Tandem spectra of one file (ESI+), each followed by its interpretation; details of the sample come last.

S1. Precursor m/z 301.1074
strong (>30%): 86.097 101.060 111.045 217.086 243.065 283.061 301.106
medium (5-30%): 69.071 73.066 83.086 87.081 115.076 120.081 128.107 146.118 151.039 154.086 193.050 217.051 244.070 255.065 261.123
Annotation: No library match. No formula scored well. Neutral losses: C2H6O to 255.065. Small ions: 128.107 C7H14NO+, 120.081 C8H10N+, 115.076 C6H11O2+, 111.045 C6H7O2+, 101.060 C5H9O2+, 87.081 C5H11O+, 86.097 C5H12N+, 83.086 C6H11+, 73.066 C4H9O+. Often a marker: 120.081 (phenylalanine immonium), 86.097 (leucine or isoleucine immonium); isomers are possible. Eluted at 346 s.

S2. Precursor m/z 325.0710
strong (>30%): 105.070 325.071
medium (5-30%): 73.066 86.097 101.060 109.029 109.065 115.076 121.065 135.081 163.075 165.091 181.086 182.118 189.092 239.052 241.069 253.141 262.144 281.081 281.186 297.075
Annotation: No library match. No formula scored well. Neutral losses: CO2 to 281.081. Small ions: 121.065 C8H9O+, 115.076 C6H11O2+, 109.065 C7H9O+, 109.029 C6H5O2+, 105.070 C8H9+, 101.060 C5H9O2+, 86.097 C5H12N+, 73.066 C4H9O+. Often a marker: 86.097 (leucine or isoleucine immonium); isomers are possible. Eluted at 347 s.

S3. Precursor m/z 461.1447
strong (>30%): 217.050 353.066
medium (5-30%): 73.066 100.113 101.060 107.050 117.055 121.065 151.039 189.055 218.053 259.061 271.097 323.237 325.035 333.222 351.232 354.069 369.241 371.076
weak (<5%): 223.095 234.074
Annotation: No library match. No formula scored well. Small ions: 121.065 C8H9O+, 117.055 C5H9O3+, 107.050 C7H7O+, 101.060 C5H9O2+, 100.113 C6H14N+. Eluted at 347 s.

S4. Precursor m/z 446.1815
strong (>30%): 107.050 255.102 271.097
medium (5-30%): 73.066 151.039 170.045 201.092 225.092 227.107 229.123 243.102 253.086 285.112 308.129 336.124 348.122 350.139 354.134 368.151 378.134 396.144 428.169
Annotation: Likely metal adduct ion. Estimated probability 0.51. Eluted at 348 s.

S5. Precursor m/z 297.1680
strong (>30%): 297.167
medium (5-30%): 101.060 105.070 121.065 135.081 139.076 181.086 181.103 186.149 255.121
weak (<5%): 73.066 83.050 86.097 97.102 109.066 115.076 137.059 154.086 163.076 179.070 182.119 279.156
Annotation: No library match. No formula scored well. Small ions: 135.081 C9H11O+, 115.076 C6H11O2+, 105.070 C8H9+, 101.060 C5H9O2+, 97.102 C7H13+, 86.097 C5H12N+, 83.050 C5H7O+, 73.066 C4H9O+. Often a marker: 86.097 (leucine or isoleucine immonium); isomers are possible. Eluted at 349 s.

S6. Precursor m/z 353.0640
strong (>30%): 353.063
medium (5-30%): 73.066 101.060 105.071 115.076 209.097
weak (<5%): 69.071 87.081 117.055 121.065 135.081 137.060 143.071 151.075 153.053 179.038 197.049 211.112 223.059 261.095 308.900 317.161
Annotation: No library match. No formula scored well. Small ions: 143.071 C7H11O3+, 135.081 C9H11O+, 121.065 C8H9O+, 117.055 C5H9O3+, 115.076 C6H11O2+, 105.071 C8H9+, 101.060 C5H9O2+, 87.081 C5H11O+, 69.071 C5H9+. Eluted at 349 s.

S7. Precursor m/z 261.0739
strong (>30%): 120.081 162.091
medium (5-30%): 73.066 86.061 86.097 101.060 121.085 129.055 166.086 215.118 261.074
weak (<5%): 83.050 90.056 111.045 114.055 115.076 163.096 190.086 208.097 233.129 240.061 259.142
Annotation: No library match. No formula scored well. Small ions: 129.055 C6H9O3+, 101.060 C5H9O2+, 86.097 C5H12N+, 86.061 C4H8NO+, 73.066 C4H9O+. Eluted at 349 s.

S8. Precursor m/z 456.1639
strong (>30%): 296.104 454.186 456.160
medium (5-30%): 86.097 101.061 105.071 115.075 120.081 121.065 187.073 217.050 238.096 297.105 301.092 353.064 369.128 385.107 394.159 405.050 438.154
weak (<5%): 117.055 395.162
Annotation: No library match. No formula scored well. Neutral losses: H2O to 438.154. Small ions: 121.065 C8H9O+, 120.081 C8H10N+, 117.055 C5H9O3+, 105.071 C8H9+, 101.061 C5H9O2+, 86.097 C5H12N+. Often a marker: 120.081 (phenylalanine immonium); isomers are possible. Eluted at 350 s.

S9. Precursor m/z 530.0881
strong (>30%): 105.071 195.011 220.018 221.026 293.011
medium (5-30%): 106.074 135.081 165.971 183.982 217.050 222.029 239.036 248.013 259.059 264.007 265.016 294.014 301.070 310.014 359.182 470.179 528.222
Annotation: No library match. No formula scored well. Small ions: 105.071 C8H9+. Eluted at 350 s.

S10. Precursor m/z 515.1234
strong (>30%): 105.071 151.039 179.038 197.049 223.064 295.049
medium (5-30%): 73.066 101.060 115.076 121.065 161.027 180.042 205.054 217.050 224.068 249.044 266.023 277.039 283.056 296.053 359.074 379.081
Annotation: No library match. No formula scored well. Small ions: 121.065 C8H9O+, 115.076 C6H11O2+, 105.071 C8H9+, 101.060 C5H9O2+, 73.066 C4H9O+. Eluted at 351 s.

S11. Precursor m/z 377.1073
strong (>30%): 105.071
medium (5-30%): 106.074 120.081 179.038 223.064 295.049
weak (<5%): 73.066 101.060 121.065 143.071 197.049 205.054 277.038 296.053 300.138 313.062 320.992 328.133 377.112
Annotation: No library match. No formula scored well. Small ions: 120.081 C8H10N+, 105.071 C8H9+. Eluted at 351 s.

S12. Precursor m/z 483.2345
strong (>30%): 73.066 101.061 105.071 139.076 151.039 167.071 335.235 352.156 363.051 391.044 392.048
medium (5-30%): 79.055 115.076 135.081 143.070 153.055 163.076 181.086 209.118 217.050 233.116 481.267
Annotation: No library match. No formula scored well. Small ions: 135.081 C9H11O+, 115.076 C6H11O2+, 105.071 C8H9+, 101.061 C5H9O2+, 79.055 C6H7+. Eluted at 352 s.

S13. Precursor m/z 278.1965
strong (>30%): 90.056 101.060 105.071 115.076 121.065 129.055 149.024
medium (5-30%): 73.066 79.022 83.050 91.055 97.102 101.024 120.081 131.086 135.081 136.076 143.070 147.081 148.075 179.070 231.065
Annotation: Ion formula probably C13H28NO5+. The call may need more than this one scan. Estimated probability 0.55. Eluted at 352 s.
Assigned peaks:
147.081: C10H11O+
143.070: C7H11O3+
135.081: C9H11O+
131.086: C10H11+
129.055: C6H9O3+
121.065: C8H9O+
115.076: C6H11O2+
105.071: C8H9+
101.060: C5H9O2+
101.024: C4H5O3+
97.102: C7H13+
91.055: C7H7+
83.050: C5H7O+
73.066: C4H9O+

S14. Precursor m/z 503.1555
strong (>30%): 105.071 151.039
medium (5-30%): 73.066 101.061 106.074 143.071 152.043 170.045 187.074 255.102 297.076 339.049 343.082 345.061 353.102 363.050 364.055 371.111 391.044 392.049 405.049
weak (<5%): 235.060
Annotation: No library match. No formula scored well. Small ions: 143.071 C7H11O3+, 105.071 C8H9+, 101.061 C5H9O2+. Eluted at 352 s.

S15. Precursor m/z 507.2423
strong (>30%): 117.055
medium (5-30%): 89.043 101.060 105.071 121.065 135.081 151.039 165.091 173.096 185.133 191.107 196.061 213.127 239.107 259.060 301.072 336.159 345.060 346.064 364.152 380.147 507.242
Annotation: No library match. No formula scored well. Small ions: 135.081 C9H11O+, 121.065 C8H9O+, 117.055 C5H9O3+, 105.071 C8H9+, 101.060 C5H9O2+. Eluted at 352 s.

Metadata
Species: Fusarium fujikuroi
Acquired on: Q Exactive
Medium: low-nitrogen ICI medium (6 mM NH4NO3)
Treatment: unconditioned medium control
Material: culture extract
Title: Fusarium
Accession: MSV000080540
